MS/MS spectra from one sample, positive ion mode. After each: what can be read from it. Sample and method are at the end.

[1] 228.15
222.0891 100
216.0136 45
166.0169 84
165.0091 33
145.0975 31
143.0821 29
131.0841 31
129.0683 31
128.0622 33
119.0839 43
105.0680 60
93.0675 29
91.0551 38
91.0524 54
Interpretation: Unassigned. Observed at 17.7 min.

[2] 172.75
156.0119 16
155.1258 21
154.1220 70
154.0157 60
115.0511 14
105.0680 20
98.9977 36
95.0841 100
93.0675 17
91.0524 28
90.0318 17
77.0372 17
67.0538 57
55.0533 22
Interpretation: No confident match or formula. Observed at 17.7 min.

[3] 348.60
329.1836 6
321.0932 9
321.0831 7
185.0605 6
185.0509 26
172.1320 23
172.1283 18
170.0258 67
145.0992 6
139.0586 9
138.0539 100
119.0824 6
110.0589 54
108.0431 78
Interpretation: Unknown. Observed at 17.7 min.

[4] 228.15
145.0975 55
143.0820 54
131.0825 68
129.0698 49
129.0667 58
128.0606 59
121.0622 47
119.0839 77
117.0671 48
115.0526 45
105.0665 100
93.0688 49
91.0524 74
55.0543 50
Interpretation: By mass alone: 129.0698 C10H9+, 55.0543 C4H7+. Observed at 17.6 min.

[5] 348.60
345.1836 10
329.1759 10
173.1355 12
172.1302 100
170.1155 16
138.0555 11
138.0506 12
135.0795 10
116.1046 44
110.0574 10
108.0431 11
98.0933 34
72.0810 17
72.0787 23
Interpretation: By mass alone: 138.0555 C7H8NO2+, 72.0810 C4H10N+. Observed at 17.7 min.

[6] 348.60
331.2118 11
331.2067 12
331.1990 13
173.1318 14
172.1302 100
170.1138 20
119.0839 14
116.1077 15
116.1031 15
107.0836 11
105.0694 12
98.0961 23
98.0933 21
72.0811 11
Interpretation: By mass alone: 98.0961 C6H12N+, 72.0811 C4H10N+. Observed at 17.6 min.

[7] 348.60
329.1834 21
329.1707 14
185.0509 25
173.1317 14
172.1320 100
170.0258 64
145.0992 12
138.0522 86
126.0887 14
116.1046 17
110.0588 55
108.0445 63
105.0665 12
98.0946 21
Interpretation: By mass alone: 108.0445 C6H6NO+. Observed at 17.7 min.

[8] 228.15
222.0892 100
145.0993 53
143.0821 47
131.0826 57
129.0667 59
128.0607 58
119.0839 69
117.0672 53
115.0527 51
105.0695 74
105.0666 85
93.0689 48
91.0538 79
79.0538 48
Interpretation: By mass alone: 79.0538 C6H7+. Observed at 17.7 min.

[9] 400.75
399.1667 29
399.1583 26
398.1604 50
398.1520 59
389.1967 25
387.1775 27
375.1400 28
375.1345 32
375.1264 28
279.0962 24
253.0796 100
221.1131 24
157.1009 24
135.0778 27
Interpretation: Unknown. Observed at 17.7 min.

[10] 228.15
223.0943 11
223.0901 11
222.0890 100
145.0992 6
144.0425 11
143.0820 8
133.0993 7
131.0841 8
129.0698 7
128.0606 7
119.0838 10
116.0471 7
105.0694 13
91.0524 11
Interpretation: By mass alone: 129.0698 C10H9+. Observed at 17.7 min.

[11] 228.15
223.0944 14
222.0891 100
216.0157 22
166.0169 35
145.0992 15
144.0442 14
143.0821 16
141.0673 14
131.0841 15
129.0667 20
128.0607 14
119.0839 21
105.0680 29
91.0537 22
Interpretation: Unassigned. Observed at 17.7 min.

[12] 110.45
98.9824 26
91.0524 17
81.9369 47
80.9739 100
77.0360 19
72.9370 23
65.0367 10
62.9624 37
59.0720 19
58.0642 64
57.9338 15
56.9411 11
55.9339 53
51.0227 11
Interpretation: Not annotated. Observed at 17.6 min.

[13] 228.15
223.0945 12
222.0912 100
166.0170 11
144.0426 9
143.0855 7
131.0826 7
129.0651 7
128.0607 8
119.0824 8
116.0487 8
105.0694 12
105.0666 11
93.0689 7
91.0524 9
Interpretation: Not annotated. Observed at 17.7 min.

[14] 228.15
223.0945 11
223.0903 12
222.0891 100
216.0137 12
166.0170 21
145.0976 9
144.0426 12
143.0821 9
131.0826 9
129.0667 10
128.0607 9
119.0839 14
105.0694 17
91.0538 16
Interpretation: No annotation. Observed at 17.7 min.

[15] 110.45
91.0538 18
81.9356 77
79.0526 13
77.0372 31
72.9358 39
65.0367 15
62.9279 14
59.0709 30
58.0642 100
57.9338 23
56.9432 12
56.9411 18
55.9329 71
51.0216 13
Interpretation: No confident match or formula. Observed at 17.8 min.

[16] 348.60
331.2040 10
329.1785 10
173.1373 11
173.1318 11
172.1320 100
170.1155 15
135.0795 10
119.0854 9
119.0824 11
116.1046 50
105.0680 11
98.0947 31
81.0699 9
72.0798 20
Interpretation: By mass alone: 119.0854 C9H11+, 81.0699 C6H9+. Observed at 17.7 min.

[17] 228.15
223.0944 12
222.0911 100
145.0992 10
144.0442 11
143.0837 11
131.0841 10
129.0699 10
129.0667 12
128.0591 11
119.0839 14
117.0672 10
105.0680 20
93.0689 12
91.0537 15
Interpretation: By mass alone: 129.0699 C10H9+. Observed at 17.7 min.

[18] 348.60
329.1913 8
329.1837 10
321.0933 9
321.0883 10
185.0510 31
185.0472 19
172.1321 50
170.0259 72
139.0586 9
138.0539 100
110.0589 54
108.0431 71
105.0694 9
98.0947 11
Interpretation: No confident match or formula. Observed at 17.7 min.

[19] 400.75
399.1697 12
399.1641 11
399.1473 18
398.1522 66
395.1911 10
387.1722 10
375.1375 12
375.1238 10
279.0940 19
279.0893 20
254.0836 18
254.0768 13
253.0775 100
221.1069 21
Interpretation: Unknown. Observed at 17.7 min.

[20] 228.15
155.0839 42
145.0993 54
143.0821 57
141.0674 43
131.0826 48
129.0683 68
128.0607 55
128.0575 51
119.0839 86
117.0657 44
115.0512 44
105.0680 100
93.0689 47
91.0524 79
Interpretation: No annotation. Observed at 17.6 min.

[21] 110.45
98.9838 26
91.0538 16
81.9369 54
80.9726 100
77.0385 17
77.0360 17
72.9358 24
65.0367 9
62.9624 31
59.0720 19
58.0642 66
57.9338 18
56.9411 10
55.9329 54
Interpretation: Unknown. Observed at 17.7 min.

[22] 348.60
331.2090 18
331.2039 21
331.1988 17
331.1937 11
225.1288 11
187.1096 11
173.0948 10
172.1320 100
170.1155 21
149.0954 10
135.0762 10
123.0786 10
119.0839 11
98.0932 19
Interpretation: Unknown. Observed at 17.6 min.

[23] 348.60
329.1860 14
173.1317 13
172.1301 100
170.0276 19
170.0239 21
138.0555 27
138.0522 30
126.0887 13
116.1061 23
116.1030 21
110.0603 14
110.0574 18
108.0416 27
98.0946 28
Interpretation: By mass alone: 138.0555 C7H8NO2+, 110.0603 C6H8NO+. Observed at 17.7 min.

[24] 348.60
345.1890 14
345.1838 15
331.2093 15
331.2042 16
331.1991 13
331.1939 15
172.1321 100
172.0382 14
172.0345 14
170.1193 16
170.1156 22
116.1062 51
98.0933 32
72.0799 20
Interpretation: Unassigned. Observed at 17.6 min.

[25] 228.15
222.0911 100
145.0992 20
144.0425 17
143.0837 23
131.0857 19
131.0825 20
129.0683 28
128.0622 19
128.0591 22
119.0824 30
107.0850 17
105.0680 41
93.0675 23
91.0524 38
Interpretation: Unassigned. Observed at 17.7 min.

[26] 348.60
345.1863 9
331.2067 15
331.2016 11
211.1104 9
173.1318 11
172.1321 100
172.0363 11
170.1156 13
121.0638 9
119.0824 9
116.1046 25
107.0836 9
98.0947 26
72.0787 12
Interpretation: No confident match or formula. Observed at 17.6 min.

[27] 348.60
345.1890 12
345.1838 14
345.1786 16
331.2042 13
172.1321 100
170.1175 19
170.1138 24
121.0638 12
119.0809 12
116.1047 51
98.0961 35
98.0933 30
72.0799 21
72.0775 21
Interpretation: By mass alone: 98.0961 C6H12N+. Observed at 17.7 min.

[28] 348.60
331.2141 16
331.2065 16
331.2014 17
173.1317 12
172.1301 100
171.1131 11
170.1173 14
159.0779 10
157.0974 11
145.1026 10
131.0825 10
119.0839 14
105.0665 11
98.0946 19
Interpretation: Not annotated. Observed at 17.6 min.

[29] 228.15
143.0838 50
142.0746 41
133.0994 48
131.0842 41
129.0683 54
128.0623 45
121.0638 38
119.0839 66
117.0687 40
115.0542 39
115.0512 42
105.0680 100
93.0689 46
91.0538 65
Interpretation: By mass alone: 115.0542 C9H7+. Observed at 17.6 min.

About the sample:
Source given for the study: Water
Method: in-house method, reversed-phase LC-HRMS
Material: river water passive sampler extract
Keywords: Network
